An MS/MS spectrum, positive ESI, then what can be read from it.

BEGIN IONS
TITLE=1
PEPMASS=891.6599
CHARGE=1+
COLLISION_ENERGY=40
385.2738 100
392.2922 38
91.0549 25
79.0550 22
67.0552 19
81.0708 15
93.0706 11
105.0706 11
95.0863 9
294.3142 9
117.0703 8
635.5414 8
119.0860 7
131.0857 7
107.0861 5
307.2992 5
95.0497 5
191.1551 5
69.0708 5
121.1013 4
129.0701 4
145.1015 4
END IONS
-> Tentatively the lipid PE 46:7 (C51H88NO8P, [M+NH4]+). Confidence 0.52. Observed at 9.3 min.
Peak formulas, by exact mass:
  67.0552 C5H7+
  69.0708 C5H9+
  79.0550 C6H7+
  81.0708 C6H9+
  91.0549 C7H7+
  93.0706 C7H9+
  95.0497 C6H7O+
  95.0863 C7H11+
  105.0706 C8H9+
  107.0861 C8H11+
  117.0703 C9H9+
  119.0860 C9H11+
  121.1013 C9H13+
  131.0857 C10H11+
  191.1551 C12H19N2+
  385.2738 C18H42O6P+

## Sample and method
Organism: Mus musculus
MS platform: Thermo Q Exactive Plus Orbitrap
Study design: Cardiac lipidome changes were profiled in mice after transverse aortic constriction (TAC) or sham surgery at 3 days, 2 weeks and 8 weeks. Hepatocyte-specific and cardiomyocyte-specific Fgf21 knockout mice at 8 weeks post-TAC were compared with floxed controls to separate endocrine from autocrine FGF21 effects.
Method: positive ion mode, reversed phase C18
Time: 8 weeks post-surgery
Treatment: transverse aortic constriction
Material: heart
Genotype: Fgf21 floxed control (wild type)
Study: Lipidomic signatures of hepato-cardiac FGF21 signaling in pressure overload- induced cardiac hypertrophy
